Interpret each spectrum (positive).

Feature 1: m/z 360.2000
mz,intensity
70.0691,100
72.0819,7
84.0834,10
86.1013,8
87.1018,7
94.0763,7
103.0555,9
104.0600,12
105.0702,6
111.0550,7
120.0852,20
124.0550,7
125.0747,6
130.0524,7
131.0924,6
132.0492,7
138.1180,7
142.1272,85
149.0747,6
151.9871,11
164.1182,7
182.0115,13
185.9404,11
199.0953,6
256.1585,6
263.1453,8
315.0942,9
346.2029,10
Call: Small ions: 105.0702 C8H9+, 103.0555 C8H7+, 72.0819 C4H10N+. It comes off at 46 s.

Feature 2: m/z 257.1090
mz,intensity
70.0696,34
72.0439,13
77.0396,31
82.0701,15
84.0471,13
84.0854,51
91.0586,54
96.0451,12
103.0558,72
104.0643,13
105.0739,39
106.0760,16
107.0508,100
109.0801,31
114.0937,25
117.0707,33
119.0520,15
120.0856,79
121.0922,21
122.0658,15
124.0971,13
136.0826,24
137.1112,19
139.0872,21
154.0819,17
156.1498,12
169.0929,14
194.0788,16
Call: Small ions: 117.0707 C9H9+, 96.0451 C5H6NO+, 77.0396 C6H5+. It comes off at 44 s.

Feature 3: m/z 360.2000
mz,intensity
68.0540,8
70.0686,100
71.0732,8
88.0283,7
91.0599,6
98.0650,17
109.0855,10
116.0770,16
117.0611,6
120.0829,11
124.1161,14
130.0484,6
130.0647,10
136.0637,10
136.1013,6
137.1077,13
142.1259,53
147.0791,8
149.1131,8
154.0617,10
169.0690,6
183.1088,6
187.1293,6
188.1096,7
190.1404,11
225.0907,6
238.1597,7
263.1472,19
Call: Small ions: 154.0617 C6H8N3O2+, 137.1077 C8H13N2+. It comes off at 49 s.

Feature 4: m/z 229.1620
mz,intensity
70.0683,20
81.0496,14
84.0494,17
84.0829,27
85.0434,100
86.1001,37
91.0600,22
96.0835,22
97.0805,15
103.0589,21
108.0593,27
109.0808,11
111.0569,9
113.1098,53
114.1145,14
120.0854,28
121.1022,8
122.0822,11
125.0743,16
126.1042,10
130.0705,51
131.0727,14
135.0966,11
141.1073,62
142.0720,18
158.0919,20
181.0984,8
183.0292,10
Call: Not annotated. It comes off at 52 s.

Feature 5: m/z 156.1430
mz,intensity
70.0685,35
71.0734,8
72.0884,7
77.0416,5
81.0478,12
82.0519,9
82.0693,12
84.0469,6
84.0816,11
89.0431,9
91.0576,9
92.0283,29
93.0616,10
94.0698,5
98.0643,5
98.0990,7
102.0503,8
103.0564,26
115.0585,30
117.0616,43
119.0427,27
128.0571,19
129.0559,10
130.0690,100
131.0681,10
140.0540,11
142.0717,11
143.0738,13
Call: Unknown. It comes off at 46 s.

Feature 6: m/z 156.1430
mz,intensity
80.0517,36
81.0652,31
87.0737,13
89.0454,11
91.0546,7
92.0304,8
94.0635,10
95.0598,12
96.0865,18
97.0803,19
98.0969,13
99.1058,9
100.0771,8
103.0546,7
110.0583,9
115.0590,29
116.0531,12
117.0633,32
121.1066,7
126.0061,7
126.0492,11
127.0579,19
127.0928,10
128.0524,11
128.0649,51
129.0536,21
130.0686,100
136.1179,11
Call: Unassigned. It comes off at 54 s.

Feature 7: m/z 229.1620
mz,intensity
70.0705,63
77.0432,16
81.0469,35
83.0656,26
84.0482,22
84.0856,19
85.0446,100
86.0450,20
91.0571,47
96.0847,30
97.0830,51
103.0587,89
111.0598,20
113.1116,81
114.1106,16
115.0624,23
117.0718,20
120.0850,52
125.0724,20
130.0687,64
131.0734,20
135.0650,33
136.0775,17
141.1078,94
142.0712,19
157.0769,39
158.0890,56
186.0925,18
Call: Not annotated. It comes off at 51 s.

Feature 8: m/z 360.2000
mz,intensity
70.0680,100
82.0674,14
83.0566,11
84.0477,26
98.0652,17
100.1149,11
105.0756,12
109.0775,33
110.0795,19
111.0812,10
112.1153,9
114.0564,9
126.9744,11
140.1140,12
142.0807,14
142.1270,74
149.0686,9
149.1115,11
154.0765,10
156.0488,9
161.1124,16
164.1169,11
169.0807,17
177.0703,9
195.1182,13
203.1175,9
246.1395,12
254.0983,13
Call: Small ions: 114.0564 C5H8NO2+, 111.0812 C7H11O+, 109.0775 C6H9N2+. It comes off at 50 s.

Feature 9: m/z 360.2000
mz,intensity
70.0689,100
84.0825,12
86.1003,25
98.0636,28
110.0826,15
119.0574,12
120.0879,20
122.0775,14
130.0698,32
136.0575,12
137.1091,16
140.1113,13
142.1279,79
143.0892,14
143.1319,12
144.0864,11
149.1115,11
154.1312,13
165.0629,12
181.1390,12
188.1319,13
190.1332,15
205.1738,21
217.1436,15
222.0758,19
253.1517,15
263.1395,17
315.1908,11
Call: Small ions: 137.1091 C8H13N2+. It comes off at 51 s.

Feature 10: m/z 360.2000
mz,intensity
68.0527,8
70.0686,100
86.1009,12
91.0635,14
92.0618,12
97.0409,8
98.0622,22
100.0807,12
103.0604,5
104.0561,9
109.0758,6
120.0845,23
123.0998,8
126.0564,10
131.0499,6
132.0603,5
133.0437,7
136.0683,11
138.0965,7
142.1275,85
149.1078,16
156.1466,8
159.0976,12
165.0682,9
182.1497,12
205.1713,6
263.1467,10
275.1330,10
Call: Small ions: 149.1078 C9H13N2+, 126.0564 C6H8NO2+, 97.0409 C4H5N2O+. It comes off at 47 s.

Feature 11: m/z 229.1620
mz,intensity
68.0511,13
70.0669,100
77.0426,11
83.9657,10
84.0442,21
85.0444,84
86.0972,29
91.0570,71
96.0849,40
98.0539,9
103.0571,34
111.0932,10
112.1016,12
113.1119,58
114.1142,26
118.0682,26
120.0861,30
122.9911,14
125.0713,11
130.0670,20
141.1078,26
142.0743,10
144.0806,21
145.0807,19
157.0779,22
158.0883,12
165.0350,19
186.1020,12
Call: No annotation. It comes off at 47 s.

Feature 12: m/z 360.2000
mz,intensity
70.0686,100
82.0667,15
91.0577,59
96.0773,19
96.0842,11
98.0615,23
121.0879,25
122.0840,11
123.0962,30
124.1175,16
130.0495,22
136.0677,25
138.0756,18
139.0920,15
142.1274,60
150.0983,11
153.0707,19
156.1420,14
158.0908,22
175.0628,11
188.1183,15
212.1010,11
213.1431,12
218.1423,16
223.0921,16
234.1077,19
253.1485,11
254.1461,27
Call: Small ions: 98.0615 C5H8NO+. It comes off at 52 s.

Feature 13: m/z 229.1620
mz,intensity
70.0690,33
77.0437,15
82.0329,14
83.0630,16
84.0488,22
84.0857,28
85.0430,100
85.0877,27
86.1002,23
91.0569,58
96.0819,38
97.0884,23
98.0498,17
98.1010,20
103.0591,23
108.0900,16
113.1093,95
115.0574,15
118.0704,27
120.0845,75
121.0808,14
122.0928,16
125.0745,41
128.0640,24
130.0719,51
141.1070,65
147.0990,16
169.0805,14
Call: Unassigned. It comes off at 52 s.

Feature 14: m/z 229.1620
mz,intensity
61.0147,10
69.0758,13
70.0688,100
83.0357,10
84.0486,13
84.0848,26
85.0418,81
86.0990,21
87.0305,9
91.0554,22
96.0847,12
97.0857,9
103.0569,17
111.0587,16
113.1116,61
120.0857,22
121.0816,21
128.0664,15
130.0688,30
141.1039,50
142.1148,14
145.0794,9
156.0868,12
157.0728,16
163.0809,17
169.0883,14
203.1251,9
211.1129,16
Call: Unknown. It comes off at 48 s.

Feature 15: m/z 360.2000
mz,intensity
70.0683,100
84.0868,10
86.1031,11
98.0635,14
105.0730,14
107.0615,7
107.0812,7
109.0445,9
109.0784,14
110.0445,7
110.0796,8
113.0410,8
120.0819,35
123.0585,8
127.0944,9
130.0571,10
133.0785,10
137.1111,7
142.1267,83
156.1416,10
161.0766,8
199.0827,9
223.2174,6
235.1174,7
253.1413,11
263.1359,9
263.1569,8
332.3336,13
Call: Small ions: 120.0819 C8H10N+, 107.0615 C6H7N2+. Commonly read as 120.0819 (phenylalanine immonium), though other structures fit. It comes off at 47 s.

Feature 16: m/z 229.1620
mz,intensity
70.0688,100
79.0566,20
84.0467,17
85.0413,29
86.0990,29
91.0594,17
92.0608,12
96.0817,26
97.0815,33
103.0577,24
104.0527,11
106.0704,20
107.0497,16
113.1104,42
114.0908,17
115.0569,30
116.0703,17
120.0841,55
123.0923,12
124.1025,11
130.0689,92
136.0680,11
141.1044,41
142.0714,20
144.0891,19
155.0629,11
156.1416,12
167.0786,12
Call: No confident match or formula. It comes off at 46 s.

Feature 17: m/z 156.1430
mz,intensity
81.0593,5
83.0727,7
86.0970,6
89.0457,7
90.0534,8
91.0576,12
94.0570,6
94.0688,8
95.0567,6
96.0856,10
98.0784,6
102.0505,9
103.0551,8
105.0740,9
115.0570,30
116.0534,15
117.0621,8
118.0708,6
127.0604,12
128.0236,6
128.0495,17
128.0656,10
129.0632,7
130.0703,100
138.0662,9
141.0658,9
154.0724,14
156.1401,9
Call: Unknown. It comes off at 50 s.

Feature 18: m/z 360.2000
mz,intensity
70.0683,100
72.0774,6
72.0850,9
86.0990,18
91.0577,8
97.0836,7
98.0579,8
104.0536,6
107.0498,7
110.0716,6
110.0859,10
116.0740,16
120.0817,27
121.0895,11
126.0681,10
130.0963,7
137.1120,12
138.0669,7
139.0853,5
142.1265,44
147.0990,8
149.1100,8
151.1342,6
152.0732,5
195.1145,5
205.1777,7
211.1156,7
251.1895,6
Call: Small ions: 138.0669 C6H8N3O+, 120.0817 C8H10N+, 107.0498 C7H7O+. Commonly read as 120.0817 (phenylalanine immonium), though other structures fit. It comes off at 44 s.

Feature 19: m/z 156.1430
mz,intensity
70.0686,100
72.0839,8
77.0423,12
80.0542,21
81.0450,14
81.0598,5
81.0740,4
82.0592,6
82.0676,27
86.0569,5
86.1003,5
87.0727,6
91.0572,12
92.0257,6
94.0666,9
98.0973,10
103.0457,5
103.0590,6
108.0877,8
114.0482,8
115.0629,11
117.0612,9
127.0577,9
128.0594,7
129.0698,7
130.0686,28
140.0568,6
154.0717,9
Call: No confident match or formula. It comes off at 53 s.

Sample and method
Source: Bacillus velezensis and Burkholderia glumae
MS platform: Xevo G2 Q-Tof
Preparation in this study: Extracts from agar cultures analysed by LC-MS on a Xevo G2 Q-Tof, centroid data; three injections per sample.
Study design: Bacillus velezensis was grown alone and in co-culture with the pathogens Burkholderia glumae, Gaeumannomyces graminis and Rhizoctonia solani on LB or PDA. Extracts from monocultures, co-culture zones and interaction zones were compared with medium blanks to study metabolites produced during antagonism.
Setting: interaction zone
Treatment: co-culture with B. glumae
Title: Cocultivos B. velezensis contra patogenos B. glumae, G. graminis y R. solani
